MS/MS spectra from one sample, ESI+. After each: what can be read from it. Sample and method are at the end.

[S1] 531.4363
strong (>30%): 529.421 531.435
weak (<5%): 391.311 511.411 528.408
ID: Ranked ion formulas (unconfirmed): C29H59N2O6+, score 0.37. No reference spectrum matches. Eluted at 10.2 min.

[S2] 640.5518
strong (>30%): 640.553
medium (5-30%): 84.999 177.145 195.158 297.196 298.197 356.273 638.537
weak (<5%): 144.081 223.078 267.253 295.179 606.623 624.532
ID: Low-mass fragments fit 144.081 C10H10N+. No formula scored well. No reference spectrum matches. Eluted at 11.7 min.

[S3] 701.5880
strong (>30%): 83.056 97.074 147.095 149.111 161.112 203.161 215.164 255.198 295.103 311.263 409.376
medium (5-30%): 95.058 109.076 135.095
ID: Low-mass fragments fit 109.076 C6H9N2+. No formula scored well. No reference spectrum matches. Eluted at 10.6 min.

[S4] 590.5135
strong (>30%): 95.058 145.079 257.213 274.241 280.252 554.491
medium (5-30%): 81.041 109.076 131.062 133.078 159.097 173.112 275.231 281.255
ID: Neutral losses: 2 H2O to 554.491. Low-mass fragments fit 109.076 C6H9N2+. No formula scored well. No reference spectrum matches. Eluted at 10.1 min.

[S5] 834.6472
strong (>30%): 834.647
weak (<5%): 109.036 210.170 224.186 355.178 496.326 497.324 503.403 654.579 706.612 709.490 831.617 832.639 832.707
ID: Tentative composition C47H89NNaO9+. This ion alone may not settle the call. Eluted at 11.3 min.

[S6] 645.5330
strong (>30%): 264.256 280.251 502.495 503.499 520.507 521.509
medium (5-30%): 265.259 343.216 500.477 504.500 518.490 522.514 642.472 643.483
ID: Ranked ion formulas (unconfirmed): C38H69N4O4+, score 0.23. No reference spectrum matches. Eluted at 9.8 min.

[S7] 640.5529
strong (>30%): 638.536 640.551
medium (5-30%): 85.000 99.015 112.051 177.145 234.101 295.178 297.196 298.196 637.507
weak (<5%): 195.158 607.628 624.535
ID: Low-mass fragments fit 112.051 C4H6N3O+. No formula scored well. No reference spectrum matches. Eluted at 11.6 min.

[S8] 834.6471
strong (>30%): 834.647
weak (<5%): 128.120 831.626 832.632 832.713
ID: Tentative composition C47H89NNaO9+. This ion alone may not settle the call. Eluted at 11.2 min.

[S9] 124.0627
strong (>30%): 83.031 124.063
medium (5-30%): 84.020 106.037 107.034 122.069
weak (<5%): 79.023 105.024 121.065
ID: No formula scored well. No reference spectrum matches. Eluted at 12.2 min.

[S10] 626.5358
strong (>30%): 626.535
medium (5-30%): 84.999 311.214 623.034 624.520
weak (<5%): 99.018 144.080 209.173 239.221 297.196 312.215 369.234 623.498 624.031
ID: No formula scored well. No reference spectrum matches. Eluted at 10.8 min.

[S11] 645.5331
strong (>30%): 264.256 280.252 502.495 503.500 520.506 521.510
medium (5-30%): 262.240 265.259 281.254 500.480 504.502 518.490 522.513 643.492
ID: Ranked ion formulas (unconfirmed): C38H69N4O4+, score 0.14. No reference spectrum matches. Eluted at 9.8 min.

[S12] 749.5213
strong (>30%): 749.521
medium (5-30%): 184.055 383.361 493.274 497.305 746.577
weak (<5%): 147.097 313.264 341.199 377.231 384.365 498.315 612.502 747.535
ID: No formula scored well. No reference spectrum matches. Eluted at 10.0 min.

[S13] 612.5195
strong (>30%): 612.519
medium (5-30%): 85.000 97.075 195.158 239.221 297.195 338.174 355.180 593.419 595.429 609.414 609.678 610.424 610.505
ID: No formula scored well. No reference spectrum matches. Eluted at 9.7 min.

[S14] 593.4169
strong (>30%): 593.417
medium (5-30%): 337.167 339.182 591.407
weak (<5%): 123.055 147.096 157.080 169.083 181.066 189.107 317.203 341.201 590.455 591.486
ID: Low-mass fragments fit 123.055 C6H7N2O+. No formula scored well. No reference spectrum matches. Eluted at 9.7 min.

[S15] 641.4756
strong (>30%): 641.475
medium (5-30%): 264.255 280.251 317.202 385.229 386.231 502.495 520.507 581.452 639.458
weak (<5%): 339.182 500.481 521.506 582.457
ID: Neutral losses: C2H4O2 to 581.452. No formula scored well. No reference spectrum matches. Eluted at 10.0 min.

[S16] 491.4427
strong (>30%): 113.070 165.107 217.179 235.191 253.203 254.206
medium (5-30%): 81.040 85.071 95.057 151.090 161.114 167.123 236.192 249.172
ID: Low-mass fragments fit 113.070 C5H9N2O+. No formula scored well. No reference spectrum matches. Eluted at 10.8 min.

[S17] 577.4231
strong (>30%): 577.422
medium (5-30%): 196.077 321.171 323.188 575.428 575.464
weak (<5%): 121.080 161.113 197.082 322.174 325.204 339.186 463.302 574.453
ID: No formula scored well. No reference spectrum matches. Eluted at 10.3 min.

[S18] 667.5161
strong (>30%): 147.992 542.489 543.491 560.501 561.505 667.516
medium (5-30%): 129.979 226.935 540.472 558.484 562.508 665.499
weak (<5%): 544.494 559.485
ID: Ranked ion formulas (unconfirmed): C36H73N2NaO5P+, score 0.28. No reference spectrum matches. Eluted at 12.2 min.

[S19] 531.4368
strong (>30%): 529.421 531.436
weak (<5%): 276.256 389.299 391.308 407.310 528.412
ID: Ranked ion formulas (unconfirmed): C29H59N2O6+, score 0.09. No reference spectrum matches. Eluted at 10.1 min.

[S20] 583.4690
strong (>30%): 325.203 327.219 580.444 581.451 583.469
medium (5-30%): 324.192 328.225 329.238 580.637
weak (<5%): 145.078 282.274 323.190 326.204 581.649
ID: Ranked ion formulas (unconfirmed): C33H63N2O6+, score 0.14. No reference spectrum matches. Eluted at 10.4 min.

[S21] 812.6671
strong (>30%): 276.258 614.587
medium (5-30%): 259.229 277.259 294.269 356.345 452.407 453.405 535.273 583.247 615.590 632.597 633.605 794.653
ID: Tentative composition C47H90NO9+. Eluted at 11.2 min.

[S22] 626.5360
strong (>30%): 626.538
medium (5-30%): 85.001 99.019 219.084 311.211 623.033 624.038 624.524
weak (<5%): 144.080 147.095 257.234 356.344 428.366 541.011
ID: Low-mass fragments fit 144.080 C10H10N+, 99.019 C3H3N2O2+. No formula scored well. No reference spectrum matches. Eluted at 12.0 min.

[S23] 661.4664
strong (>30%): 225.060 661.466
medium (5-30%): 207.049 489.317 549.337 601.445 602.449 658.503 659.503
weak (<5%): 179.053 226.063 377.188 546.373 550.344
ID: Tentative composition C37H66NaO8+. Confidence 0.59. Eluted at 10.2 min.
Fragment ions: 225.060 C7H13O8+; 489.317 C27H46NaO6+; 601.445 C35H62NaO6+; 661.466 precursor

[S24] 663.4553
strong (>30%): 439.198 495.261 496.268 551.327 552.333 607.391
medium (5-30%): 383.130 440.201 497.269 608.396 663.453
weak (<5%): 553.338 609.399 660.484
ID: Ion formula C42H64O4P+; adduct and structure open. This scan alone may not settle the call. Eluted at 11.1 min.

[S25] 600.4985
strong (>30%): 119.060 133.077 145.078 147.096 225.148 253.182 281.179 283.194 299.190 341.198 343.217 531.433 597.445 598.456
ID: Low-mass fragments fit 119.060 C7H7N2+. No formula scored well. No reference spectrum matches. Eluted at 10.3 min.

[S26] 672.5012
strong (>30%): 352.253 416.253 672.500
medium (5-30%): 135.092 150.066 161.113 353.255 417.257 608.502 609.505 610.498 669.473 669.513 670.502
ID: Low-mass fragments fit 150.066 C7H8N3O+, 135.092 C8H11N2+. No formula scored well. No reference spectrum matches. Eluted at 10.3 min.

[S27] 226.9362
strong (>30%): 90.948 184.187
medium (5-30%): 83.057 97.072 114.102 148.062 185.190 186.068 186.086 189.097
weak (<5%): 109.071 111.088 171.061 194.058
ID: Likely inorganic or metal-containing ion. This scan alone may not settle the call. Confidence 0.78. Eluted at 12.2 min.

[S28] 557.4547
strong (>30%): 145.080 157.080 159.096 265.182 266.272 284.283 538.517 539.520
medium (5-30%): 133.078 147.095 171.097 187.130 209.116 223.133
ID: No formula scored well. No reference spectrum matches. Eluted at 10.5 min.

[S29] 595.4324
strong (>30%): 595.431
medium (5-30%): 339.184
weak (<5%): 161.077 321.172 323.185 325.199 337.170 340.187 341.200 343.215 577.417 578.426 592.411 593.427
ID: No formula scored well. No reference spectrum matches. Eluted at 10.0 min.

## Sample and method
Source: Sarcophyton glaucum
Instrument: maXis
Sample metadata: method: C18 reverse phase, ESI positive, maXis; setting: marine, 5-30 m depth; material: soft coral, dried; extract: dichloromethane-methanol (1:1)
Title: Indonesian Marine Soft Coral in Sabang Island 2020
Tags: Diterpenoid, Cembrane, Sabang Island
